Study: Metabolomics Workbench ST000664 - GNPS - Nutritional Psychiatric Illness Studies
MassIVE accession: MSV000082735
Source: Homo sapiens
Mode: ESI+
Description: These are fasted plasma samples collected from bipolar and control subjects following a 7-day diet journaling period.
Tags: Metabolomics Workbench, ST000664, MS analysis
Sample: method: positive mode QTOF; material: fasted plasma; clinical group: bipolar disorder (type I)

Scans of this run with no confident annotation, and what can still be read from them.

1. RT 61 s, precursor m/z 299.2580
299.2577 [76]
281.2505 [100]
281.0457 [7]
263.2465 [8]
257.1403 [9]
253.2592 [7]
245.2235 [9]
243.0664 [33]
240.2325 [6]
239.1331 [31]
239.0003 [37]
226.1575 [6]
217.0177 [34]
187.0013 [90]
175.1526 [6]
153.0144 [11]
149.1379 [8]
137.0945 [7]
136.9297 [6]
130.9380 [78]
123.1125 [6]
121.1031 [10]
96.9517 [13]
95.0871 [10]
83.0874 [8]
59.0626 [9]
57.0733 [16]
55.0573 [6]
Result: Ion formula probably C18H35O3+.

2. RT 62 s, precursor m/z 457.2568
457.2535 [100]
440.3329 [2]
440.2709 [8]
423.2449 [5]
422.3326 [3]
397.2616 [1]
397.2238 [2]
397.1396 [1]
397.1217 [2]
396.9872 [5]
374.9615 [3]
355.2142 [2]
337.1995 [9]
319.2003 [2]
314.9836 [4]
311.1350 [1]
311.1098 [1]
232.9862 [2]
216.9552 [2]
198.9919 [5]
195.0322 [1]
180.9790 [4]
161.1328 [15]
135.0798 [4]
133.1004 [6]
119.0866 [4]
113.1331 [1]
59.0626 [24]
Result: Fragments with one fitting formula: 161.1328 C12H17+, 119.0866 C9H11+. Formula: undetermined. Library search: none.

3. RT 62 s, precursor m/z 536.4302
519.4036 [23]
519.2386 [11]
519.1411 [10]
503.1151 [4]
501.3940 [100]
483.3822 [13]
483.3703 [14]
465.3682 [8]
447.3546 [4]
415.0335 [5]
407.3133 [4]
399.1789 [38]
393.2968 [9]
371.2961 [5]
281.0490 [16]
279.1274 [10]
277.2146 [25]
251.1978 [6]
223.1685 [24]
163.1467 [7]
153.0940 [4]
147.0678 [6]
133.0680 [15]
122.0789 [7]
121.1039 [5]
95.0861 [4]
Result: Precursor loses NH3 to 519.4036, H2O + NH3 to 501.3940. Formula: undetermined. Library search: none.

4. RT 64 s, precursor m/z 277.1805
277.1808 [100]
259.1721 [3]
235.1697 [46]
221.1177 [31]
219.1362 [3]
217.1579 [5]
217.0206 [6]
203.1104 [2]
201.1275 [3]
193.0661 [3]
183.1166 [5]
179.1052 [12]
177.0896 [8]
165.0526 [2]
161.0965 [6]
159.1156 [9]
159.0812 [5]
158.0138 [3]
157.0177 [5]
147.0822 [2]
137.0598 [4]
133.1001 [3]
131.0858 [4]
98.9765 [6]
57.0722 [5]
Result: C17H25O3+; most likely C17H24O3 as [M+H]+. No structure assigned.
Peak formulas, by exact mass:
  131.0858 C10H11+ (C7H14O3 lost)
  137.0598 C8H9O2+ (C9H16O lost)
  159.0812 C11H11O+ (C6H14O2 lost)
  161.0965 C11H13O+ (C6H12O2 lost)
  183.1166 C14H15+ (C3H10O3 lost)
  201.1275 C14H17O+ (C3H8O2 lost)
  217.1579 C15H21O+ (C2H4O2 lost)
  221.1177 C13H17O3+ (C4H8 lost)
  235.1697 C15H23O2+ (C2H2O lost)
  277.1808 C17H25O3+ (precursor)
Chance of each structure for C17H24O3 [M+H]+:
  0.08 (2,6-ditert-butyl-4-formylphenyl) acetate, CC(=O)Oc1c(C(C)(C)C)cc(C=O)cc1C(C)(C)C
  0.06 1-(3,5-ditert-butyl-4-hydroxyphenyl)propane-1,2-dione, CC(=O)C(=O)c1cc(C(C)(C)C)c(O)c(C(C)(C)C)c1
  0.86 something else

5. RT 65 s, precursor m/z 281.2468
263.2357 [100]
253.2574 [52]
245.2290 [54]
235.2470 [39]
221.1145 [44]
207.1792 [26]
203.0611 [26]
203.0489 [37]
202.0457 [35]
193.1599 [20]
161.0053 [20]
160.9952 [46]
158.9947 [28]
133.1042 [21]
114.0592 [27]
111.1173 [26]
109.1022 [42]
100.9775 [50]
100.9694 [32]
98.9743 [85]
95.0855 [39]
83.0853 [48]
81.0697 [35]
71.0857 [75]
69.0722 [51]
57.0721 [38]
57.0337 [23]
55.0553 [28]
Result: Precursor loses H2O to 263.2357. Fragments with one fitting formula: 111.1173 C8H15+, 109.1022 C8H13+, 95.0855 C7H11+, 83.0853 C6H11+, 81.0697 C6H9+, 71.0857 C5H11+, 57.0337 C3H5O+, 55.0553 C4H7+. Formula: undetermined. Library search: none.

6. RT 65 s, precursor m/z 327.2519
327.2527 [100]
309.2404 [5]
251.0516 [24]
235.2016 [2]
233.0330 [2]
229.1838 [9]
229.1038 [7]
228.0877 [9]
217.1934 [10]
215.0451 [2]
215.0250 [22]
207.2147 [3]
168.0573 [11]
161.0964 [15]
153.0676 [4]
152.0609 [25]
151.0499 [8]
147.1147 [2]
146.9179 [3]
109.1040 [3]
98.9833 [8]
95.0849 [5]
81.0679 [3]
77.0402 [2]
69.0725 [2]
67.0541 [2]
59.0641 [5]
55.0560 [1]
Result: Ion formula probably C19H35O4+. This spectrum alone may not be enough to confirm it.

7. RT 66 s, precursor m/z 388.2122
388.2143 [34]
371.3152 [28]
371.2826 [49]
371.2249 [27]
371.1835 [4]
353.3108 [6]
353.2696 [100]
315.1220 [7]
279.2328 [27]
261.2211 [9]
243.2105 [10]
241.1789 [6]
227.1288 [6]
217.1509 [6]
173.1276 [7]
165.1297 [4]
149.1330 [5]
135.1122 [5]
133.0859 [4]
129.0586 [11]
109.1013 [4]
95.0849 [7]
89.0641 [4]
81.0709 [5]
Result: Fragments with one fitting formula: 135.1122 C5H15N2O2+, 95.0849 C7H11+, 81.0709 C6H9+. Formula: undetermined. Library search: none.

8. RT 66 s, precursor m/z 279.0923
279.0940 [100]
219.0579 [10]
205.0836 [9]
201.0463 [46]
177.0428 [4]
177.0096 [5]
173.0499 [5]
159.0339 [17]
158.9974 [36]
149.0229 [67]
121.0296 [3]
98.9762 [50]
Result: The ion is C18H16OP+. Much of the strong signal is not assigned to this ion.
